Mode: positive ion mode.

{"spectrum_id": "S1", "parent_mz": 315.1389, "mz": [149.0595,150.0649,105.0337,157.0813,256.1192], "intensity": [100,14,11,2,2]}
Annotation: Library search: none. Candidate ion formulas, none certain: C17H24NaO2S+ 0.11. RT = 0.9 min

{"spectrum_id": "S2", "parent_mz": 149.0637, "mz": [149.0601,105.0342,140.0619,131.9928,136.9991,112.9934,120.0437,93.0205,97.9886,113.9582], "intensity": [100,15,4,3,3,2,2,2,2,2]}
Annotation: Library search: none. No formula scored well. RT = 1.1 min

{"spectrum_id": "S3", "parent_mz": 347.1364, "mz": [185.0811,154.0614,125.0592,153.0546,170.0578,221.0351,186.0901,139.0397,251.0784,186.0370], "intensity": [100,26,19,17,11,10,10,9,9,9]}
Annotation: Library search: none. Candidate ion formulas, none certain: C14H24N2O6P+ 0.16. Small ions: 153.0546 C8H9O3+, 139.0397 C7H7O3+. RT = 1.8 min

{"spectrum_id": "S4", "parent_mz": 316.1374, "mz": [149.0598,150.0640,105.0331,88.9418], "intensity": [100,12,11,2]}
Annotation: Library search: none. Candidate ion formulas, none certain: C14H22NO7+ 0.17. RT = 1.8 min

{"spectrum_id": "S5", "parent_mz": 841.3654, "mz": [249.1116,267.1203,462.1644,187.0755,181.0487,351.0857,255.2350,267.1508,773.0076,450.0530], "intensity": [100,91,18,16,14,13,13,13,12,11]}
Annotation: Ion formula C44H57O16+; adduct and structure open. A better scan would help confirm this. RT = 2.8 min.
Ranked candidates for C22H28O8 [2M+H]+: 0.30 Lyoniresinol, COc1cc(C2c3c(cc(OC)c(O)c3OC)CC(CO)C2CO)cc(OC)c1O | 0.09 COc1cc(C2c3c(cc(OC)c(OC)c3O)CC(CO)C2CO)cc(OC)c1O | 0.61 other
Assigned peaks: m/z 462.1644 C27H26O7+• | m/z 351.0857 C20H15O6+ | m/z 249.1116 C14H17O4+ | m/z 187.0755 C12H11O2+ | m/z 181.0487 C9H9O4+

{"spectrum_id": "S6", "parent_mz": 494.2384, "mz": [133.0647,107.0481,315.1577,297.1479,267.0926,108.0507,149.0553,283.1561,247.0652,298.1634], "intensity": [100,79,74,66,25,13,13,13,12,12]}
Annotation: Tentatively O=C(CCc1ccc(O)cc1)CC(CCc1ccc(O)cc1)OC1OC(CO)C(O)C(O)C1O or a related isomer (C25H32O9, [M+NH4]+). RT = 3.1 min.
Ranked candidates for C25H32O9 [M+NH4]+: 0.43 O=C(CCc1ccc(O)cc1)CC(CCc1ccc(O)cc1)OC1OC(CO)C(O)C(O)C1O | 0.10 O=C(CCc1ccc(O)cc1)CC(CCc1ccc(O)cc1)OCC1OC(O)C(O)C(O)C1O | 0.47 other
Assigned peaks: m/z 315.1577 C19H23O4+ | m/z 298.1634 C15H24NO5+ | m/z 297.1479 C19H21O3+ | m/z 283.1561 C18H21NO2+• | m/z 133.0647 C9H9O+ | m/z 107.0481 C7H7O+

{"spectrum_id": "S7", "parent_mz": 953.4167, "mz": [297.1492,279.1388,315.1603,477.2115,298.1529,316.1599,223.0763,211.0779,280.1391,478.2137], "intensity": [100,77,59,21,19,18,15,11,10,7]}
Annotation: Ion formula probably C50H65O18+. RT = 3.2 min.
Ranked candidates for C25H32O9 [2M+H]+: 0.24 OCC1OC(OC2CCc3ccc(O)c(c3)-c3cc(ccc3O)CCC(O)C2)C(O)C(O)C1O | 0.76 other
Assigned peaks: m/z 477.2115 C25H33O9+ | m/z 315.1603 C19H23O4+ | m/z 297.1492 C19H21O3+ | m/z 279.1388 C19H19O2+ | m/z 223.0763 C15H11O2+

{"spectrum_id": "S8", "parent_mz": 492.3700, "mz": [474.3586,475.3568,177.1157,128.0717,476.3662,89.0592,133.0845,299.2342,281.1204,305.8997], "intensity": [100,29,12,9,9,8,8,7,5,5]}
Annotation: Ion formula probably C29H50NO5+. A better scan would help confirm this. RT = 3.3 min.
Assigned peaks: m/z 474.3586 C29H48NO4+

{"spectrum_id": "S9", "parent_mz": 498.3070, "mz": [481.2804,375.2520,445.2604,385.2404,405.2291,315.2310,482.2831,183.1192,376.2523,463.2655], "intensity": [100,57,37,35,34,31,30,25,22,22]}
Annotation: Ion formula probably C26H44NO8+. Another ion of the same compound would help confirm this. RT = 3.5 min

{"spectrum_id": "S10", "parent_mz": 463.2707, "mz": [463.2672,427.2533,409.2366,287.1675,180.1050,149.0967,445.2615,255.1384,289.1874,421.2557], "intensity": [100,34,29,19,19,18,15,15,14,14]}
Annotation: Ion formula probably C26H39O7+. A better scan would help confirm this. RT = 3.7 min

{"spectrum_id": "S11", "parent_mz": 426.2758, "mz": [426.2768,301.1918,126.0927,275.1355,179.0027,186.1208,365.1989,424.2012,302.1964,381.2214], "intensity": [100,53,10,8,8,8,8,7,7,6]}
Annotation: Ion formula probably C25H36N3O3+. RT = 3.8 min

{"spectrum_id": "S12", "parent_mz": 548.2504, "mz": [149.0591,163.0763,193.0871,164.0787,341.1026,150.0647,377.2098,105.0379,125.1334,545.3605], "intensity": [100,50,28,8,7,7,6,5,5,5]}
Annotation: Ion formula probably C28H38NO10+. Another ion of the same compound would help confirm this. RT = 5.9 min.
Assigned peaks: m/z 377.2098 C25H29O3+ | m/z 341.1026 C19H17O6+ | m/z 149.0591 C9H9O2+

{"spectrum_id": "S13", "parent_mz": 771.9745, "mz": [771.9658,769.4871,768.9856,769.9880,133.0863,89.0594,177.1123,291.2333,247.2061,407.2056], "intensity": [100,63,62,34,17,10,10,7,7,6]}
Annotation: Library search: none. No formula scored well. Small ions: 133.0863 C6H13O3+, 89.0594 C4H9O2+. Possible markers: 133.0863 (polyethylene glycol unit), 89.0594 (polyethylene glycol unit). RT = 6.1 min

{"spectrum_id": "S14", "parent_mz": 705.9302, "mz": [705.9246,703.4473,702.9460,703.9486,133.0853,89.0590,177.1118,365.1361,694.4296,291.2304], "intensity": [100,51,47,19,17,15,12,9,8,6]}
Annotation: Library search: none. No formula scored well. Small ions: 89.0590 C4H9O2+. Possible markers: 89.0590 (polyethylene glycol unit). RT = 6.2 min

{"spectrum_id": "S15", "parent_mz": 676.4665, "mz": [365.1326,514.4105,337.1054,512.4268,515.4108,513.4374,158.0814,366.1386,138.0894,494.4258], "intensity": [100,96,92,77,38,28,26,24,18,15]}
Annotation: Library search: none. No formula scored well. Neutral losses: C6H10O5 to 514.4105. Small ions: 158.0814 C7H12NO3+. RT = 7.3 min

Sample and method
Source: Homo sapiens
Instrument: maXis
Sample metadata: material: feces
Data set: Danone fermentation study
